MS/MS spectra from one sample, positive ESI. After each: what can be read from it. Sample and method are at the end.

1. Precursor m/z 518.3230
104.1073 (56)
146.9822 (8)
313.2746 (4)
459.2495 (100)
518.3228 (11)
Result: Probably LPC 16:0, C24H50NO7P, as [M+Na]+. Confidence 0.73. Retention time: 7.7 min.
Annotated peaks: 104.1073: C5H14NO+; 146.9822: C2H5NaO4P+; 313.2746: C19H37O3+; 459.2495: C21H41NaO7P+ (loss of C3H9N); 518.3228: C24H50NNaO7P+ precursor

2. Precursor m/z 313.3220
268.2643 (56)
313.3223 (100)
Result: Ion C19H41N2O+, likely [M+H]+ of C19H40N2O; structure open. Confidence 0.90. Retention time: 7.7 min.
Ranked candidates for C19H40N2O [M+H]+: N-[3-(dimethylamino)propyl]tetradecanamide, CCCCCCCCCCCCCC(=O)NCCCN(C)C: 43%; N-[2-(dimethylamino)ethyl]pentadecanamide, CCCCCCCCCCCCCCC(=O)NCCN(C)C: 7%; N-[2-(dimethylamino)ethyl]-N-methyltetradecanamide, CCCCCCCCCCCCCC(=O)N(C)CCN(C)C: 6%; N-[3-(dimethylamino)propyl]-2-hexyloctanamide, CCCCCCC(CCCCCC)C(=O)NCCCN(C)C: 5%; something else: 39%
Annotated peaks: 268.2643: C17H34NO+ (loss of C2H7N); 313.3223: C19H41N2O+ precursor

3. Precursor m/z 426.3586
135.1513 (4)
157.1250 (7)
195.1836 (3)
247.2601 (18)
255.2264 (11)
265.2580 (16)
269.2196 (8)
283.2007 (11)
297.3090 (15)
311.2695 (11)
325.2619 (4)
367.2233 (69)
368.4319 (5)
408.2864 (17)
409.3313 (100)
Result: Ion formula probably C25H48NO4+. Some main peaks are unassigned, so the spectrum may be mixed. Retention time: 7.7 min.

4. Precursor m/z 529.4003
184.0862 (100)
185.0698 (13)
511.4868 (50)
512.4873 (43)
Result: Ion formula probably C32H53N2O4+. A better scan would help confirm this. Some main peaks are unassigned, so the spectrum may be mixed. Retention time: 7.7 min.

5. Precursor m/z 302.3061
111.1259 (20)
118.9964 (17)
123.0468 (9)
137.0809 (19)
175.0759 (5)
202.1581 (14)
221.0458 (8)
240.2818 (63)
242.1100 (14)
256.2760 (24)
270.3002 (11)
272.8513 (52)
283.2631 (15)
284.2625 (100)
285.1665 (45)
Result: Ion formula C18H40NO2+; adduct and structure open. Some main peaks are unassigned, so the spectrum may be mixed. Retention time: 7.7 min.

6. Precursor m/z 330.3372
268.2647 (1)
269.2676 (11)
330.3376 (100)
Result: Ion formula C20H44NO2+; adduct and structure open. A better scan would help confirm this. Retention time: 7.8 min.

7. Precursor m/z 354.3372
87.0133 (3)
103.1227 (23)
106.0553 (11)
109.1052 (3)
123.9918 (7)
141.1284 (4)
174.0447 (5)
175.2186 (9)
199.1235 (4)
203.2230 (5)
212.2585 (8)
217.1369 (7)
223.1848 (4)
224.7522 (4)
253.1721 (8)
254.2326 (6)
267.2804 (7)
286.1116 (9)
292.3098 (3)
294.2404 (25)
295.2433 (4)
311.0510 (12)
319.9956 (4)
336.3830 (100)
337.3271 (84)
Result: Ion formula probably C22H44NO2+. A better scan would help confirm this. Some main peaks are unassigned, so the spectrum may be mixed. Retention time: 7.8 min.

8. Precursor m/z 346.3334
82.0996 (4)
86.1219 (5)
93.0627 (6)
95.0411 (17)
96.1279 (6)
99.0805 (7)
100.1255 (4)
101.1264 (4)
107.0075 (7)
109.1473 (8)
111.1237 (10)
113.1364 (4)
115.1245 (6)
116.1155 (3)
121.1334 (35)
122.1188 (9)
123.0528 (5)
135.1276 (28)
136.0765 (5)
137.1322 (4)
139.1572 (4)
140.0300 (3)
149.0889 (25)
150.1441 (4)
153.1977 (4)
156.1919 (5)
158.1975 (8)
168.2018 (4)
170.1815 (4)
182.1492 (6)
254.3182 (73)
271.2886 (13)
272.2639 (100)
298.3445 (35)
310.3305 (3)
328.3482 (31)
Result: Small ions: 136.0765 C8H10NO+, 99.0805 C6H11O+. Formula: undetermined. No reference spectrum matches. Retention time: 7.8 min.

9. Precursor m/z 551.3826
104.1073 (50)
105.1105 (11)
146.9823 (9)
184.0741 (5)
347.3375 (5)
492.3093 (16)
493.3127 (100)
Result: Ion formula probably C32H52N2NaO4+. This ion alone may not settle the call. Retention time: 7.8 min.

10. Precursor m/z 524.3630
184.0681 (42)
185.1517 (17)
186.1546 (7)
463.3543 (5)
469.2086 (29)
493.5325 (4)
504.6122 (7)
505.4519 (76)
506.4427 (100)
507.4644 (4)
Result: Ion formula probably C26H53NO7P+. The selected precursor is its M+2 isotope peak. Retention time: 8.0 min.

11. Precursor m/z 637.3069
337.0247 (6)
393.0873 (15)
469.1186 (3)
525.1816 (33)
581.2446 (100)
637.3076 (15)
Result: Losses from the precursor: C4H8 to 581.2446. Candidate ion formulas, none certain: C29H49O15+, score 0.72. If right, neutral C29H48O15, [M+H]+. If C29H49O15+: fragments: 581.2446 C25H41O15+, 525.1816 C21H33O15+, 393.0873 C11H21O15+, 337.0247 C7H13O15+. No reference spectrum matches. Retention time: 8.0 min.

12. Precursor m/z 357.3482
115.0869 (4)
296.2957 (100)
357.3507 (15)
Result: Ion C21H45N2O2+, likely [M+H]+ of C21H44N2O2; structure open. Confidence 0.85. Retention time: 8.0 min.
Ranked candidates for C21H44N2O2 [M+H]+: 3-(hexadecanoylamino)-N,N-dimethylpropan-1-amine oxide, CCCCCCCCCCCCCCCC(=O)NCCC[N+](C)(C)[O-]: 15%; N-[3-(2-hydroxyethylamino)propyl]hexadecanamide, CCCCCCCCCCCCCCCC(=O)NCCCNCCO: 7%; something else: 78%
Annotated peaks: 115.0869: C5H11N2O+; 296.2957: C19H38NO+ (loss of C2H7NO); 357.3507: C21H45N2O2+ precursor

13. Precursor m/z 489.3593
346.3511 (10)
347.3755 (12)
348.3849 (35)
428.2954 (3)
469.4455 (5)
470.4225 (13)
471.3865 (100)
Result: Ion formula probably C30H49O5+. A better scan would help confirm this. Some main peaks are unassigned, so the spectrum may be mixed. Retention time: 8.1 min.

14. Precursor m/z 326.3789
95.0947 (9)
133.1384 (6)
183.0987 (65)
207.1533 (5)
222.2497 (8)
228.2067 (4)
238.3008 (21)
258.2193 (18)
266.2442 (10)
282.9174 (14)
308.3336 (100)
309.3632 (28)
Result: Ion formula probably C22H48N+. Some main peaks are unassigned, so the spectrum may be mixed. Retention time: 8.2 min.

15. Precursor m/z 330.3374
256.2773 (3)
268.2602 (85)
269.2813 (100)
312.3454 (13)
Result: Ion formula probably C20H44NO2+. A better scan would help confirm this. Retention time: 8.2 min.

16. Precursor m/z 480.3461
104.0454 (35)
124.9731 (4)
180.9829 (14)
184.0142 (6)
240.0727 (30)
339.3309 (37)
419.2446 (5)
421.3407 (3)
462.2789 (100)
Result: Ion formula probably C24H51NO6P+. Some main peaks are unassigned, so the spectrum may be mixed. Retention time: 8.3 min.

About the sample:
Organism or sample type: Homo sapiens
Acquired on: LTQ Orbitrap Velos
Preparation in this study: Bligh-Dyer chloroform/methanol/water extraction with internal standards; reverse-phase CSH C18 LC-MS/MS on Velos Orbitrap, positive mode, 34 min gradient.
Material: cells
Time: 48 h
Treatment: viral protein E plasmid
Strain: HEK293T
Study: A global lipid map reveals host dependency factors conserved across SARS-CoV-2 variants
